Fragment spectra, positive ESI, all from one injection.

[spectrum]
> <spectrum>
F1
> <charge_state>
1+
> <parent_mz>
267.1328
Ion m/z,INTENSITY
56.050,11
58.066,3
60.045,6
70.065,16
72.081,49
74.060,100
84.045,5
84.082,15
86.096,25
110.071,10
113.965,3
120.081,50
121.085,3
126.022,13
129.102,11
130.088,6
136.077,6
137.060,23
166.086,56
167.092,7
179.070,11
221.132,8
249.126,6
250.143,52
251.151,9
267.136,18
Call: Likely H-Thr-Phe-OH, CC(O)C(N)C(=O)NC(Cc1ccccc1)C(=O)O or a close isomer (C13H18N2O4, [M+H]+). Class: Carboxylic acids and derivatives. It comes off at 70 s.
Peaks:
  56.050: C3H6N+
  60.045: C2H6NO+
  70.065: C4H8N+
  72.081: C4H10N+
  74.060: C3H8NO+
  84.045: C4H6NO+
  84.082: C5H10N+
  86.096: C5H12N+
  120.081: C8H10N+
  129.102: C6H13N2O+
  137.060: C8H9O2+
  166.086: C9H12NO2+
  179.070: C10H11O3+ (loss of C3H8N2O)
  267.136: precursor
Structure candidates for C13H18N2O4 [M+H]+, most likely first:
  0.79 H-Thr-Phe-OH, CC(O)C(N)C(=O)NC(Cc1ccccc1)C(=O)O
  0.21 something else

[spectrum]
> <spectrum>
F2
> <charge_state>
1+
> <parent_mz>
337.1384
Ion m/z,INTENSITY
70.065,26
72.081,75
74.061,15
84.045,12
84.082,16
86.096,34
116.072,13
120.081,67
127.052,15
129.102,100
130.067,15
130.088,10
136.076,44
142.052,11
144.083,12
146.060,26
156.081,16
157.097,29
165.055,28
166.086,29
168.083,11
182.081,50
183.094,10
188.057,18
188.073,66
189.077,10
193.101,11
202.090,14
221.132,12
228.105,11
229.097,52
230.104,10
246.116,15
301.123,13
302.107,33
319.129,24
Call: Likely formula C16H20N2O6 ([M+H]+, ion C16H21N2O6+). Class: Carboxylic acids and derivatives. This scan alone may not settle the call. It comes off at 69 s.
Peaks:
  70.065: C4H8N+
  72.081: C4H10N+
  74.061: C3H8NO+
  84.045: C4H6NO+
  84.082: C5H10N+
  86.096: C5H12N+
  116.072: C5H10NO2+
  120.081: C8H10N+
  129.102: C6H13N2O+
  136.076: C8H10NO+
  142.052: C9H6N2+•
  146.060: C9H8NO+
  156.081: C11H10N+
  157.097: C7H13N2O2+
  165.055: C9H9O3+
  166.086: C9H12NO2+
  182.081: C9H12NO3+
  188.057: C10H8N2O2+•
  193.101: C15H13+
  229.097: C13H13N2O2+
  230.104: C10H16NO5+
  319.129: C16H19N2O5+ (loss of H2O)

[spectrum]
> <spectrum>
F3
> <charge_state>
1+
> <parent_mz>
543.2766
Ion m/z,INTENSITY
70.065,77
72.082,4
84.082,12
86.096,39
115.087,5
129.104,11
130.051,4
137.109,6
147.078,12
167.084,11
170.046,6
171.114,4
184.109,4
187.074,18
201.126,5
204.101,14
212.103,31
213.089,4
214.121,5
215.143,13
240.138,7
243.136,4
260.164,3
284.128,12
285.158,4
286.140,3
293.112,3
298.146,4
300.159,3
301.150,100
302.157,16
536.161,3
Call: Likely formula C23H38N6O9 ([M+H]+, ion C23H39N6O9+). It comes off at 63 s.
Peaks:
  70.065: C4H8N+
  72.082: C4H10N+
  84.082: C5H10N+
  86.096: C5H12N+
  115.087: C5H11N2O+
  147.078: C8H9N3+•
  204.101: C12H14NO2+
  212.103: C9H14N3O3+
  213.089: C10H9N6+
  215.143: C15H19O+
  240.138: C16H18NO+
  243.136: C12H15N6+
  284.128: C17H18NO3+
  298.146: C18H20NO3+
  302.157: C9H24N3O8+

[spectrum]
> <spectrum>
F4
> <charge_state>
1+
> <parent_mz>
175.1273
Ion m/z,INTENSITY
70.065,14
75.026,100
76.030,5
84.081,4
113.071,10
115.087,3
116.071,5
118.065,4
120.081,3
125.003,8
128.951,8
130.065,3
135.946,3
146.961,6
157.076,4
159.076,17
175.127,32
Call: Ion formula probably C8H19N2S+. It comes off at 65 s.
Peaks:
  70.065: C4H8N+
  75.026: C3H7S+
  84.081: C5H10N+ (loss of C3H9NS)
  175.127: precursor

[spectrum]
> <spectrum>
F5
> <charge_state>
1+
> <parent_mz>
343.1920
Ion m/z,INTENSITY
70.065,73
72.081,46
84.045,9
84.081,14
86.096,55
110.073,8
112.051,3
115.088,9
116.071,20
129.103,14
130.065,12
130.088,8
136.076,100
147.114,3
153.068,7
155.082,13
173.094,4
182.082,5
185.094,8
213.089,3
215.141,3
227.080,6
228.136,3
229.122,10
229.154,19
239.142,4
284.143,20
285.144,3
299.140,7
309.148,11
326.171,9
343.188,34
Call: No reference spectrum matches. Formula: undetermined. Fragments with one fitting formula: 130.065 C9H8N+, 129.103 C6H13N2O+, 116.071 C5H10NO2+, 115.088 C5H11N2O+, 86.096 C5H12N+, 84.081 C5H10N+, 84.045 C4H6NO+, 72.081 C4H10N+, 70.065 C4H8N+. Often a marker: 86.096 (leucine or isoleucine immonium), 70.065 (proline immonium); isomers are possible. It comes off at 69 s.

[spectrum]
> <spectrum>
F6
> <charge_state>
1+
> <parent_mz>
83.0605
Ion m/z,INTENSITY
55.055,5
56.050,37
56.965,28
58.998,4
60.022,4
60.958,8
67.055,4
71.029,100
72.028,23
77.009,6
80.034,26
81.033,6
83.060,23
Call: Ion formula probably C4H7N2+. The call may need more than this one scan. Some main peaks are unassigned, so the spectrum may be mixed. It comes off at 67 s.

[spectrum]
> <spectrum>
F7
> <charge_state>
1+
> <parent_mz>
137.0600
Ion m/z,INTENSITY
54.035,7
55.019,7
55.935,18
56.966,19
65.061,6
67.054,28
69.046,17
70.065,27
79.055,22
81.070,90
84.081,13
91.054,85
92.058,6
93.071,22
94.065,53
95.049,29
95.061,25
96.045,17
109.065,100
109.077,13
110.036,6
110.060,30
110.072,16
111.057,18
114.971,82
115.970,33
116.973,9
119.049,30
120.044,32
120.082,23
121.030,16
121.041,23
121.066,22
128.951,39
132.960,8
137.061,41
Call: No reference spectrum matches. Formula: undetermined. Precursor loses H2O to 119.049, CO to 109.065, C2H2O to 95.049, CH2O2 to 91.054. Fragments with one fitting formula: 96.045 C5H6NO+, 95.061 C5H7N2+, 93.071 C7H9+, 91.054 C7H7+, 81.070 C6H9+, 79.055 C6H7+, 69.046 C3H5N2+, 67.054 C5H7+, 55.019 C3H3O+. Often a marker: 91.054 (benzyl or tropylium); isomers are possible. It comes off at 66 s.

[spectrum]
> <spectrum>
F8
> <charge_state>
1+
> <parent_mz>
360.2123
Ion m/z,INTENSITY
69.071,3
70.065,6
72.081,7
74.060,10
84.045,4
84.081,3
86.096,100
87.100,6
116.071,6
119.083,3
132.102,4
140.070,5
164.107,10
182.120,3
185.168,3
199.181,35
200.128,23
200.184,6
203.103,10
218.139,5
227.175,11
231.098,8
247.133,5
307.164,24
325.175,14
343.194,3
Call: Tentatively Leu-Leu-Asp, CC(C)CC(N)C(=O)NC(CC(C)C)C(=O)NC(CC(=O)O)C(=O)O or a related isomer (C16H29N3O6, [M+H]+). It comes off at 68 s.
Peaks:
  70.065: C4H8N+
  72.081: C4H10N+
  74.060: C3H8NO+
  86.096: C5H12N+
  116.071: C5H10NO2+
  132.102: C6H14NO2+
  140.070: C7H10NO2+
  164.107: C10H14NO+
  199.181: C11H23N2O+
  200.128: C10H18NO3+
  203.103: C8H15N2O4+
  218.139: C10H20NO4+
  227.175: C12H23N2O2+
  231.098: C9H15N2O5+
  247.133: C15H19O3+
  307.164: C16H23N2O4+ (loss of 2 H2O + NH3)
  325.175: C16H25N2O5+ (loss of H2O + NH3)
Structure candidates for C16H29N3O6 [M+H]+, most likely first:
  0.30 Leu-Leu-Asp, CC(C)CC(N)C(=O)NC(CC(C)C)C(=O)NC(CC(=O)O)C(=O)O
  0.07 Leu-Ile-Asp, CCC(C)C(NC(=O)C(N)CC(C)C)C(=O)NC(CC(=O)O)C(=O)O
  0.05 Ile-Leu-Asp, CCC(C)C(N)C(=O)NC(CC(C)C)C(=O)NC(CC(=O)O)C(=O)O
  0.05 Ile-Ile-Asp, CCC(C)C(N)C(=O)NC(C(=O)NC(CC(=O)O)C(=O)O)C(C)CC
  0.53 something else

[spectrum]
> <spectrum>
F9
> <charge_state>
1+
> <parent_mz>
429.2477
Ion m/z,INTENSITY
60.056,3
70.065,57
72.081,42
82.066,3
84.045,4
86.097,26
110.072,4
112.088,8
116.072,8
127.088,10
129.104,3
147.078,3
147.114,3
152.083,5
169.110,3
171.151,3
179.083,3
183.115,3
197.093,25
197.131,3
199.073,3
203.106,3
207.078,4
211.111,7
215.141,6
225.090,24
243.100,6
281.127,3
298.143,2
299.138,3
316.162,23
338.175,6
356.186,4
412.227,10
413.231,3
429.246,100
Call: Ion formula probably C18H33N6O6+. This scan alone may not settle the call. It comes off at 69 s.
Peaks:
  70.065: C4H8N+
  72.081: C4H10N+
  82.066: C5H8N+
  84.045: C4H6NO+
  86.097: C5H12N+
  147.114: C6H15N2O2+
  152.083: C7H10N3O+
  197.093: C9H13N2O3+
  199.073: C9H7N6+
  203.106: C13H15O2+
  215.141: C13H17N3+•
  316.162: C12H22N5O5+
  429.246: precursor

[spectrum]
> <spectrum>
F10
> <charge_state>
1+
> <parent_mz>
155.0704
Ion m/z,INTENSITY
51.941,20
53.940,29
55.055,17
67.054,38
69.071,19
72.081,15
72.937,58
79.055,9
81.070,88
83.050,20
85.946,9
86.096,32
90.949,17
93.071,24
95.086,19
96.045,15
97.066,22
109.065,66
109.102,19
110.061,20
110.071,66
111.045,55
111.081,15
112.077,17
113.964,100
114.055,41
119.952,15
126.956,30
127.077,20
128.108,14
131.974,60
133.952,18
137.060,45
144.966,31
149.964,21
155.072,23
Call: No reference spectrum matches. Formula: undetermined. Precursor loses H2O to 137.060, CH2O2 to 109.065, C2H2O3 to 81.070, C3H2O3 to 69.071. Fragments with one fitting formula: 114.055 C5H8NO2+, 111.081 C7H11O+, 110.061 C6H8NO+, 97.066 C6H9O+, 96.045 C5H6NO+, 95.086 C7H11+, 93.071 C7H9+, 83.050 C5H7O+, 81.070 C6H9+, 79.055 C6H7+, 69.071 C5H9+, 67.054 C5H7+, 55.055 C4H7+. It comes off at 67 s.

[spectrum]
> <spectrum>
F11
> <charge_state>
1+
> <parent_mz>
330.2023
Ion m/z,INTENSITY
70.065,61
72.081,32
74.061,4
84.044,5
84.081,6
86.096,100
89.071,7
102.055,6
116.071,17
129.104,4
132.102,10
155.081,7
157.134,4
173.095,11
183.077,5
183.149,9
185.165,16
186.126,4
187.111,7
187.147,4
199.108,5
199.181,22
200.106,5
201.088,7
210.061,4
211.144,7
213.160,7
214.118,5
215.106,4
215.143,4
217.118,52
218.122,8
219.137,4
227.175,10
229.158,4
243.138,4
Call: Likely formula C15H27N3O5 ([M+H]+, ion C15H28N3O5+). It comes off at 62 s.
Peaks:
  70.065: C4H8N+
  72.081: C4H10N+
  84.044: C4H6NO+
  84.081: C5H10N+
  86.096: C5H12N+
  89.071: C3H9N2O+
  102.055: C4H8NO2+
  116.071: C5H10NO2+
  132.102: C6H14NO2+
  155.081: C7H11N2O2+
  157.134: C8H17N2O+
  173.095: C10H11N3+•
  183.077: C8H11N2O3+
  183.149: C10H19N2O+
  185.165: C10H21N2O+
  187.111: C13H15O+
  187.147: C14H19+
  199.108: C9H15N2O3+
  199.181: C11H23N2O+
  200.106: C13H14NO+
  201.088: C8H13N2O4+
  211.144: C11H19N2O2+
  213.160: C11H21N2O2+
  214.118: C9H16N3O3+
  215.106: C14H15O2+
  217.118: C9H17N2O4+
  227.175: C12H23N2O2+

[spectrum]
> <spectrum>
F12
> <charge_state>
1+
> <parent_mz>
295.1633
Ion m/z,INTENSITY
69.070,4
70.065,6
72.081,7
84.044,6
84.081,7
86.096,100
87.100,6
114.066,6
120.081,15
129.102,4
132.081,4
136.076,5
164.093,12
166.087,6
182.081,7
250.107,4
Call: Likely H-Leu-Tyr-OH, CC(C)CC(N)C(=O)NC(Cc1ccc(O)cc1)C(=O)O or a close isomer (C15H22N2O4, [M+H]+). Class: Carboxylic acids and derivatives. It comes off at 68 s.
Peaks:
  70.065: C4H8N+
  72.081: C4H10N+
  84.044: C4H6NO+
  84.081: C5H10N+
  86.096: C5H12N+
  120.081: C8H10N+
  136.076: C8H10NO+
  164.093: C9H12N2O+•
  166.087: C9H12NO2+
  182.081: C9H12NO3+
  250.107: C13H16NO4+ (loss of C2H7N)
Structure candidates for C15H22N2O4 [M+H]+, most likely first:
  0.27 Ile-Tyr, CCC(C)C(N)C(=O)NC(Cc1ccc(O)cc1)C(=O)O
  0.11 H-Leu-Tyr-OH, CC(C)CC(N)C(=O)NC(Cc1ccc(O)cc1)C(=O)O
  0.62 something else

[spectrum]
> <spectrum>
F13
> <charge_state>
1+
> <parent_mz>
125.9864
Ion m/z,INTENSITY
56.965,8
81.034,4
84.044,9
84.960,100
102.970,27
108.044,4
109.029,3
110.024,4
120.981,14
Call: Probably not a sample metabolite as such: calcium adduct ion, CaC3H4NO2+. It comes off at 71 s.

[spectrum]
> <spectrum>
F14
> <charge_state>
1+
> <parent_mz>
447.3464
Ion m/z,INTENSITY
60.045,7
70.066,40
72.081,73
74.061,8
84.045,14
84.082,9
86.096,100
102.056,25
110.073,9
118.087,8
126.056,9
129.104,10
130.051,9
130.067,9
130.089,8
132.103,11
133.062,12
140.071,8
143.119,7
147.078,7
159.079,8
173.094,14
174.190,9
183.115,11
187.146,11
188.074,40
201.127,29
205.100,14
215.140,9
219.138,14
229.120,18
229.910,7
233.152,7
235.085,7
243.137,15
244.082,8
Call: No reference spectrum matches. Formula: undetermined. Fragments with one fitting formula: 130.051 C5H8NO3+, 118.087 C5H12NO2+, 102.056 C4H8NO2+, 86.096 C5H12N+, 84.082 C5H10N+, 84.045 C4H6NO+, 74.061 C3H8NO+, 72.081 C4H10N+, 70.066 C4H8N+, 60.045 C2H6NO+. Often a marker: 86.096 (leucine or isoleucine immonium), 70.066 (proline immonium); isomers are possible. It comes off at 68 s.

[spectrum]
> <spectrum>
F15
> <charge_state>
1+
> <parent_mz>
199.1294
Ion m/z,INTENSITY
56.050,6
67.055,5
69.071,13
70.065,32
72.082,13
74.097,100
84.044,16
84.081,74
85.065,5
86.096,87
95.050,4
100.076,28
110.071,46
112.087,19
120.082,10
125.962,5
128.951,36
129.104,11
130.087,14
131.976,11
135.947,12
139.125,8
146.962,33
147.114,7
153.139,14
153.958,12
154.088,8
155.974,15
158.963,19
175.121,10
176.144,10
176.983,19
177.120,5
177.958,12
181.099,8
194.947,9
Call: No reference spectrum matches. Formula: undetermined. It comes off at 66 s.

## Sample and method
Source: Mus musculus
Instrument: Q-Exactive
Preparation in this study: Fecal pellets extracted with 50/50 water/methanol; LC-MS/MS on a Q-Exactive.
Extract: 50/50 water/methanol
Cage: 11
Latitude and longitude as deposited: 32.84 N, 117.26 W
Material: feces
Medium: high-fat diet
Dose: 4 weeks
Genotype: LDLR knockout
Treatment: room air control
Setting: On counter
Time: collection 9
Study: Mouse Fecal Metabolites
